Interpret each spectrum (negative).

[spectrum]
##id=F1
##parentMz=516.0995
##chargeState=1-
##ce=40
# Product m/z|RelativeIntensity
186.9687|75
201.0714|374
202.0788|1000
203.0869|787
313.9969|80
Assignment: Ranked ion formulas (unconfirmed): C21H26NO10S2-, score 0.88. If right, neutral C21H27NO10S2, [M-H]-. RT 4.6 min.

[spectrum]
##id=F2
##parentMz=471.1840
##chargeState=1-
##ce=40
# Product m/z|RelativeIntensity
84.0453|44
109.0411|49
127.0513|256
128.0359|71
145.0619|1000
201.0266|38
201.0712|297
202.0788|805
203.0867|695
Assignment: Low-mass fragments fit 145.0619 C5H9N2O3-, 127.0513 C5H7N2O2-. Ranked ion formulas (unconfirmed): C18H27N6O9-, score 0.39. RT 4.6 min.

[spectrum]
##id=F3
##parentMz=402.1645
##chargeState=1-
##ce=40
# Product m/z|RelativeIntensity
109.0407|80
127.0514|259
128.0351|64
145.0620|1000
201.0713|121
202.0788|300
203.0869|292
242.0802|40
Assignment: Low-mass fragments fit 145.0620 C5H9N2O3-, 128.0351 C5H6NO3-, 127.0514 C5H7N2O2-, 109.0407 C5H5N2O-. RT 4.6 min.

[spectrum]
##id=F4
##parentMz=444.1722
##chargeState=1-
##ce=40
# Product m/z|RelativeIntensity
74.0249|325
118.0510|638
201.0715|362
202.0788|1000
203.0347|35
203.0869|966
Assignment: Low-mass fragments fit 118.0510 C4H8NO3-, 74.0249 C2H4NO2-. Possible markers: 74.0249 (glycinate). RT 4.6 min.

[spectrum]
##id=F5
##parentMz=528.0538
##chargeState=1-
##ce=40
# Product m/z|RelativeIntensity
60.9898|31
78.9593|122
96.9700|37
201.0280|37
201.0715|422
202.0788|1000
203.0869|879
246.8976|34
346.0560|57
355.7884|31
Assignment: Ranked ion formulas (unconfirmed): C20H19NO14P-, score 0.52. If right, neutral C20H20NO14P, [M-H]-. Under C20H19NO14P-: peaks explained: 346.0560 C16H12NO8-, 78.9593 O3P-. RT 4.6 min.

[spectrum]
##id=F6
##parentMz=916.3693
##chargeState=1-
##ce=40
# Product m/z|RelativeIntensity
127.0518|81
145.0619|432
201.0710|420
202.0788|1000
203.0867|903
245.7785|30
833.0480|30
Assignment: Low-mass fragments fit 145.0619 C5H9N2O3-, 127.0518 C5H7N2O2-. RT 4.6 min.

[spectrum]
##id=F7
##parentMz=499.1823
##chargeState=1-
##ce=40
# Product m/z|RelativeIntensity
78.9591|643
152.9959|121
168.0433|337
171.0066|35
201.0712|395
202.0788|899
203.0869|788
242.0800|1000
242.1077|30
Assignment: Ranked ion formulas (unconfirmed): C15H37N2O12P2-, score 0.17. RT 4.6 min.

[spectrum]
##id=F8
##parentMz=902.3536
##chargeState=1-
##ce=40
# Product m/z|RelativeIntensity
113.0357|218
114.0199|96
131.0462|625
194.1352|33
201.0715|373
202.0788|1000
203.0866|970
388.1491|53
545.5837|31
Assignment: Low-mass fragments fit 114.0199 C4H4NO3-, 113.0357 C4H5N2O2-. RT 4.6 min.

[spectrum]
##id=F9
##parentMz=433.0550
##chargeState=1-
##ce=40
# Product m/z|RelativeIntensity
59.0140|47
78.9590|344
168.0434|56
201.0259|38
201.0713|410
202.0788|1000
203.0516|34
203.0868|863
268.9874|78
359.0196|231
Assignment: Ranked ion formulas (unconfirmed): C17H14N4O8P-, score 0.16. RT 4.6 min.

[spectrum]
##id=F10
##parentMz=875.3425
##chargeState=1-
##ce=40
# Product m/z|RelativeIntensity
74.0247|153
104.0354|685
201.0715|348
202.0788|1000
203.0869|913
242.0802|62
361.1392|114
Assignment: Low-mass fragments fit 104.0354 C3H6NO3-, 74.0247 C2H4NO2-. Possible markers: 74.0247 (glycinate). RT 4.6 min.

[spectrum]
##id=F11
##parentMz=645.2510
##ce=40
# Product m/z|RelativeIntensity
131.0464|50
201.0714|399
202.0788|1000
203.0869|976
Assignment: Ranked ion formulas (unconfirmed): C28H41N2O15-, score 0.81. If right, neutral C28H42N2O15, [M-H]-. RT 4.6 min.

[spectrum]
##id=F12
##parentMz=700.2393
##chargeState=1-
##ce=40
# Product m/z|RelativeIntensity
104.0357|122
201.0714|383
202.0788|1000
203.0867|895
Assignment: Low-mass fragments fit 104.0357 C3H6NO3-. Ranked ion formulas (unconfirmed): C38H38NO12-, score 0.79. If right, neutral C38H39NO12, [M-H]-. RT 4.7 min.

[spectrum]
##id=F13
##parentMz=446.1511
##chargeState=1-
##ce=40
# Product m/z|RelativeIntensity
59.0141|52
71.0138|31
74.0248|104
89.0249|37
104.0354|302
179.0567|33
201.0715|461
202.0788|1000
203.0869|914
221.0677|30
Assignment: Low-mass fragments fit 104.0354 C3H6NO3-, 74.0248 C2H4NO2-, 59.0141 C2H3O2-. RT 4.7 min.

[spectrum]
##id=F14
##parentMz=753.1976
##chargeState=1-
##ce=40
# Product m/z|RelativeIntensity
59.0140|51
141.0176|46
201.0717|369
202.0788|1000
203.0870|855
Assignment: Low-mass fragments fit 59.0140 C2H3O2-. RT 4.7 min.

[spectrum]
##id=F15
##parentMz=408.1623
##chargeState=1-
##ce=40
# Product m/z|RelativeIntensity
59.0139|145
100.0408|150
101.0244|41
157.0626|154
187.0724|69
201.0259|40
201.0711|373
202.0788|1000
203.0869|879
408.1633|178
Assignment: Low-mass fragments fit 100.0408 C4H6NO2-, 59.0139 C2H3O2-. RT 4.7 min.

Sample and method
Acquired on: Thermo Orbitrap Exploris 120
This injection: run type: pooled QC; material: Colon; chromatography: HILIC; Premier ZHILIC column (2.1 × 100 mm, 1.7 μm)
Data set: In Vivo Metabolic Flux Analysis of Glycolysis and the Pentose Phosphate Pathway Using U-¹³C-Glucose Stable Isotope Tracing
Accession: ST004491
